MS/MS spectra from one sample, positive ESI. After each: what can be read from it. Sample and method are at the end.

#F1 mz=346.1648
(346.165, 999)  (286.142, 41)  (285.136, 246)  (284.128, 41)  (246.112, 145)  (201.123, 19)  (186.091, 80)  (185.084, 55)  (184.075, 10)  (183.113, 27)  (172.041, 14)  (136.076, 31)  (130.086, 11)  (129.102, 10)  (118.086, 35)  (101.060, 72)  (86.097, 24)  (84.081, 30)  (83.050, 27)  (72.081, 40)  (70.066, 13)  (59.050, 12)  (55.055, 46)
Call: Formula candidates: C19H24NO5+, score 0.69. If C19H24NO5+: fragments: 246.112 C14H16NO3+, 186.091 C12H12NO+, 184.075 C12H10NO+, 172.041 C10H6NO2+, 136.076 C8H10NO+, 130.086 C6H12NO2+, 118.086 C5H12NO2+, 101.060 C5H9O2+, 86.097 C5H12N+, 84.081 C5H10N+, 83.050 C5H7O+, 72.081 C4H10N+, 70.066 C4H8N+, 59.050 C3H7O+, 55.055 C4H7+. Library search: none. Retention 0.8 min.

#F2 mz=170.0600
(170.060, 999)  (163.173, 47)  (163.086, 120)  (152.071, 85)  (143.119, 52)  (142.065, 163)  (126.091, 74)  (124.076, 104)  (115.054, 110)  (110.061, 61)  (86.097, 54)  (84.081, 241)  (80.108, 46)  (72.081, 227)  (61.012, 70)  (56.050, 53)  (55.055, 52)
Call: Composition C11H8NO+; not identified further. A better scan would help confirm this. Retention 0.8 min.

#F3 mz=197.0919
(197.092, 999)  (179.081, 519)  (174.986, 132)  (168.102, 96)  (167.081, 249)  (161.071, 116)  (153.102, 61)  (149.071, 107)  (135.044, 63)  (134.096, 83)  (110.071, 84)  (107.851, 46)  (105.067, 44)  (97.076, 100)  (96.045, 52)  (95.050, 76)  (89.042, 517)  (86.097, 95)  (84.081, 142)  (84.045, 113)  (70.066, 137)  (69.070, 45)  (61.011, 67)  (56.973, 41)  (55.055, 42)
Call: Ion formula probably C9H13N2O3+. Retention 0.7 min.
Peaks: 197.092 = C9H13N2O3+ (precursor); 179.081 = C9H11N2O2+; 167.081 = C8H11N2O2+; 161.071 = C9H9N2O+; 153.102 = C8H13N2O+; 149.071 = C8H9N2O+; 135.044 = C8H7O2+; 97.076 = C5H9N2+; 96.045 = C5H6NO+; 95.050 = C6H7O+; 84.081 = C5H10N+; 84.045 = C4H6NO+; 70.066 = C4H8N+; 69.070 = C5H9+; 55.055 = C4H7+

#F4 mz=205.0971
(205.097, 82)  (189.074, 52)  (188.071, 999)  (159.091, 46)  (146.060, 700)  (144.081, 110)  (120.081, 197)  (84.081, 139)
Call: [M+H]+ of C11H12N2O2, probably Tryptophan, NC(Cc1c[nH]c2ccccc12)C(=O)O. Likely class: Indoles and derivatives. Retention 0.8 min.
Peaks: 205.097 = C11H13N2O2+ (precursor); 188.071 = C11H10NO2+; 159.091 = C10H11N2+ tryptophan immonium; 146.060 = C9H8NO+; 144.081 = C10H10N+; 120.081 = C8H10N+; 84.081 = C5H10N+
Ranked candidates for C11H12N2O2 [M+H]+: Tryptophan, NC(Cc1c[nH]c2ccccc12)C(=O)O: 82%; not listed: 18%

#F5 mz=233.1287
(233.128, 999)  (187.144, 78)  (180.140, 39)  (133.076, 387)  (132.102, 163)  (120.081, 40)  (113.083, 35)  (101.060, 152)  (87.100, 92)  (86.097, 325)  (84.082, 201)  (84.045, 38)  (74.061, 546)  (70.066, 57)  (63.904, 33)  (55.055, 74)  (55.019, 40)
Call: Ion formula probably C13H17N2O2+. A better scan would help confirm this. Retention 0.7 min.
Peaks: 233.128 = C13H17N2O2+ (precursor); 133.076 = C8H9N2+; 120.081 = C8H10N+; 101.060 = C5H9O2+; 86.097 = C5H12N+; 84.082 = C5H10N+; 84.045 = C4H6NO+; 74.061 = C3H8NO+; 70.066 = C4H8N+; 55.055 = C4H7+; 55.019 = C3H3O+

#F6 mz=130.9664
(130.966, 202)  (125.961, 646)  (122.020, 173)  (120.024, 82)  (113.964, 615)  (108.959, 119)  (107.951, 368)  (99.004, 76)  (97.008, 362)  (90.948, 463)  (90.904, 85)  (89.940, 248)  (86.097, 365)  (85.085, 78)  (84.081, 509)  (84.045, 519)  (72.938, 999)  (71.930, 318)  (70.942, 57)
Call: Likely inorganic or metal-containing ion. Retention 0.7 min.

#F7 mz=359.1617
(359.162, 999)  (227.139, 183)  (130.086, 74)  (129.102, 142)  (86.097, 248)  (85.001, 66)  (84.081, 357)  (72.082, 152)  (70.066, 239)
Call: Fragments with one fitting formula: 130.086 C6H12NO2+, 129.102 C6H13N2O+, 86.097 C5H12N+, 84.081 C5H10N+, 70.066 C4H8N+. Formula: undetermined. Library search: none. Retention 0.8 min.

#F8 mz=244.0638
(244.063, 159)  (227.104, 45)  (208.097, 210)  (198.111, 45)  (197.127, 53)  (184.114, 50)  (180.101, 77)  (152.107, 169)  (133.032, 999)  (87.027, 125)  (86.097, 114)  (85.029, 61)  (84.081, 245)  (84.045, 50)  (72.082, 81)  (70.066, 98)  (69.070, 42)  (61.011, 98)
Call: Formula candidates: C10H14NO4S+, score 0.80. The first would be C10H13NO4S as [M+H]+. If C10H14NO4S+: peaks explained: 180.101 C10H14NO2+, 152.107 C9H14NO+, 133.032 C5H9O2S+, 87.027 C4H7S+, 85.029 C4H5O2+, 84.081 C5H10N+, 84.045 C4H6NO+, 72.082 C4H10N+, 70.066 C4H8N+, 69.070 C5H9+, 61.011 C2H5S+. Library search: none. Retention 0.8 min.

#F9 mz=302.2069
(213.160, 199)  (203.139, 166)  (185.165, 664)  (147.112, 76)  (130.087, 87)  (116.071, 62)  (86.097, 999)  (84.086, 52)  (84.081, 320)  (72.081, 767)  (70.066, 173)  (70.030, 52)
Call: [M+H]+ of C14H27N3O4; a weak lead is Ile-Val-Ala, CCC(C)C(N)C(=O)NC(C(=O)NC(C)C(=O)O)C(C)C or something close to it. Retention 0.8 min.
Peaks: 213.160 = C11H21N2O2+; 203.139 = C9H19N2O3+; 185.165 = C10H21N2O+; 147.112 = C6H15N2O2+; 130.087 = C6H12NO2+; 116.071 = C5H10NO2+; 86.097 = C5H12N+; 84.081 = C5H10N+; 72.081 = C4H10N+; 70.066 = C4H8N+; 70.030 = C3H4NO+
Ranked candidates for C14H27N3O4 [M+H]+: Ile-Val-Ala, CCC(C)C(N)C(=O)NC(C(=O)NC(C)C(=O)O)C(C)C: 24%; Val-Ile-Ala, CCC(C)C(NC(=O)C(N)C(C)C)C(=O)NC(C)C(=O)O: 4%; Leu-Val-Ala, CC(C)CC(N)C(=O)NC(C(=O)NC(C)C(=O)O)C(C)C: 3%; not listed: 69%

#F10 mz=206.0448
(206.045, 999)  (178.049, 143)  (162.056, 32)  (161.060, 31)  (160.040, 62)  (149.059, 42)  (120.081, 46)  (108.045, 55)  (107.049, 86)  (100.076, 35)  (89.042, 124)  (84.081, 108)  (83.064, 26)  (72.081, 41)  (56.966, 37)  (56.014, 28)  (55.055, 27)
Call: Composition C10H8NO4+; not identified further. A better scan would help confirm this. Retention 0.7 min.

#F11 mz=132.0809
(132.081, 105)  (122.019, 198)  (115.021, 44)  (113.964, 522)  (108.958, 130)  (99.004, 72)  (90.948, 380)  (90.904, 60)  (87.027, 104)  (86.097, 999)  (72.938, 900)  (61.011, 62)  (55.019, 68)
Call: Ion formula probably C9H10N+. Some main peaks are unassigned, so the spectrum may be mixed. Retention 0.7 min.

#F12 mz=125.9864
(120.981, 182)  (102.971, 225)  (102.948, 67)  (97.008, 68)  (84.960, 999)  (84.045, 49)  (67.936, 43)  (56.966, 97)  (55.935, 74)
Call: Likely calcium adduct ion: CaC3H4NO2+. Retention 0.8 min.

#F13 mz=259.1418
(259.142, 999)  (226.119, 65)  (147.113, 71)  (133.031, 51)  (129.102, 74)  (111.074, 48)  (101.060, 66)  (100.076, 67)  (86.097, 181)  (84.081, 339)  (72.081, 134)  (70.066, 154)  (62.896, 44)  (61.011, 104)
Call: Ion C13H20N2NaO2+, likely [M+Na]+ of C13H20N2O2; structure open. This ion alone may not settle the call. Retention 0.7 min.
Peaks: 259.142 = C13H20N2NaO2+ (precursor); 147.113 = C6H15N2O2+; 129.102 = C6H13N2O+; 101.060 = C5H9O2+; 100.076 = C5H10NO+; 86.097 = C5H12N+; 84.081 = C5H10N+; 72.081 = C4H10N+; 70.066 = C4H8N+

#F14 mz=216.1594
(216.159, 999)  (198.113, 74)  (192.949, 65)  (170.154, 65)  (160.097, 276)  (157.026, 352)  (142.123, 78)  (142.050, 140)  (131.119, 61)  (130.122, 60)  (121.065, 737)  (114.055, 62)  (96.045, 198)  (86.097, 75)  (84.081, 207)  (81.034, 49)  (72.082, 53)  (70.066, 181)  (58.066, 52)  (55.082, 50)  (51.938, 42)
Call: Ion C11H22NO3+, likely [M+H]+ of C11H21NO3; structure open. Retention 0.8 min.
Peaks: 216.159 = C11H22NO3+ (precursor); 170.154 = C10H20NO+; 160.097 = C7H14NO3+; 142.123 = C8H16NO+; 130.122 = C7H16NO+; 121.065 = C8H9O+; 114.055 = C5H8NO2+; 96.045 = C5H6NO+; 86.097 = C5H12N+; 84.081 = C5H10N+; 81.034 = C5H5O+; 72.082 = C4H10N+; 70.066 = C4H8N+; 58.066 = C3H8N+
Ranked candidates for C11H21NO3 [M+H]+: CC(=O)CC(C)NC(CC(C)C)C(=O)O: 7%; CCC=CCCCNC(C(=O)O)C(C)O: 5%; CCC(C)C(NC(C)CC(C)=O)C(=O)O: 3%; not listed: 85%

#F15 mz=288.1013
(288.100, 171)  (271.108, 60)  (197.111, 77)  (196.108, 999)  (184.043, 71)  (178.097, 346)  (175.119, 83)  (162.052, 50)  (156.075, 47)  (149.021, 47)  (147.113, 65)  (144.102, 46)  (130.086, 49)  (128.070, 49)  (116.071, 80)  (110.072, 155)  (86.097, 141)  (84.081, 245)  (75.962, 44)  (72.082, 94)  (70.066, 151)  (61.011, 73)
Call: Formula candidates: C11H18N3O4S+, score 0.61. The first would be C11H17N3O4S as [M+H]+. If C11H18N3O4S+: assigned ions: 196.108 C9H14N3O2+, 184.043 C8H10NO2S+, 178.097 C9H12N3O+, 147.113 C6H15N2O2+, 144.102 C7H14NO2+, 130.086 C6H12NO2+, 128.070 C6H10NO2+, 116.071 C5H10NO2+, 110.072 C5H8N3+, 86.097 C5H12N+, 84.081 C5H10N+, 72.082 C4H10N+, 70.066 C4H8N+, 61.011 C2H5S+. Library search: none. Retention 0.7 min.

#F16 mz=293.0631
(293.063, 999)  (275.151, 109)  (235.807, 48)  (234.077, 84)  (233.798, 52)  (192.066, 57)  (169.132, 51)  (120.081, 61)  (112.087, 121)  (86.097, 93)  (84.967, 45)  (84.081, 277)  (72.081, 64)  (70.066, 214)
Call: Fragments with one fitting formula: 112.087 C5H10N3+, 86.097 C5H12N+, 84.081 C5H10N+, 72.081 C4H10N+, 70.066 C4H8N+. Formula: undetermined. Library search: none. Retention 0.7 min.

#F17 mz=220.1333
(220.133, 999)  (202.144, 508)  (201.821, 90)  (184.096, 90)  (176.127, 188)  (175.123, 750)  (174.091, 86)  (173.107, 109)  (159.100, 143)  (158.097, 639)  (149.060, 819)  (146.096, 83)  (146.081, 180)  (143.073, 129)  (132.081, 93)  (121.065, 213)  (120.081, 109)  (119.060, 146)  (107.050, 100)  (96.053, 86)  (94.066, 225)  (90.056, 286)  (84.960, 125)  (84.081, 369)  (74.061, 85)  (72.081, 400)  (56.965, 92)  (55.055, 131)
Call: Ion formula probably C13H18NO2+. Retention 0.7 min.
Peaks: 220.133 = C13H18NO2+ (precursor); 174.091 = C11H12NO+; 158.097 = C11H12N+; 149.060 = C9H9O2+; 146.096 = C10H12N+; 143.073 = C10H9N+•; 132.081 = C9H10N+; 121.065 = C8H9O+; 120.081 = C8H10N+; 107.050 = C7H7O+; 94.066 = C6H8N+; 90.056 = C3H8NO2+; 84.081 = C5H10N+; 74.061 = C3H8NO+; 72.081 = C4H10N+; 55.055 = C4H7+

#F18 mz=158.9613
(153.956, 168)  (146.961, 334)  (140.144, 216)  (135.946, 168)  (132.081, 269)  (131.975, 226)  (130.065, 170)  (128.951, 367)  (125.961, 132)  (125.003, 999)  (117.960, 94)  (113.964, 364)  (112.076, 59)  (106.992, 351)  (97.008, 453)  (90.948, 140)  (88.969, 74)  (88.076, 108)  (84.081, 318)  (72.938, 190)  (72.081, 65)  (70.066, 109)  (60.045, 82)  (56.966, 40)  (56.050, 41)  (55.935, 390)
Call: Likely inorganic or metal-containing ion. Retention 0.8 min.

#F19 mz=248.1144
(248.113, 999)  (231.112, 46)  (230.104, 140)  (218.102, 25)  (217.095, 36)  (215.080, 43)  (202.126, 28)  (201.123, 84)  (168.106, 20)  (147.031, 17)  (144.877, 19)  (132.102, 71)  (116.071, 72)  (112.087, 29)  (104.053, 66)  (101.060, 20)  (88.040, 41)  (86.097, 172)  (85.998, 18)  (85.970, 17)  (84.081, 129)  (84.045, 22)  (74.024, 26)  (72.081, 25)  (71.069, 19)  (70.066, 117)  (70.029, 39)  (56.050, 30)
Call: Losses from the precursor: H2O to 230.104. Formula candidates: C11H14N5O2+, score 0.83. The first would be C11H13N5O2 as [M+H]+. If C11H14N5O2+: assigned ions: 230.104 C11H12N5O+, 116.071 C5H10NO2+, 112.087 C5H10N3+, 101.060 C5H9O2+, 88.040 C3H6NO2+, 84.081 C5H10N+, 84.045 C4H6NO+, 74.024 C2H4NO2+, 72.081 C4H10N+, 70.066 C4H8N+, 70.029 C3H4NO+, 56.050 C3H6N+. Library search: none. Retention 0.7 min.

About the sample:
Source: Rattus norvegicus
MS platform: Q Exactive
Run details: method: C18 reverse phase, positive mode, Q Exactive; treatment: prebiotic diet (GOS and polydextrose); material: feces; extract: methanol-water methanol-water (1:1); strain: Sprague Dawley; latitude and longitude as deposited: 42.06 N, 87.67 W; time: time point 1
Title: ONR Primary - Stool and Plasma
Tags: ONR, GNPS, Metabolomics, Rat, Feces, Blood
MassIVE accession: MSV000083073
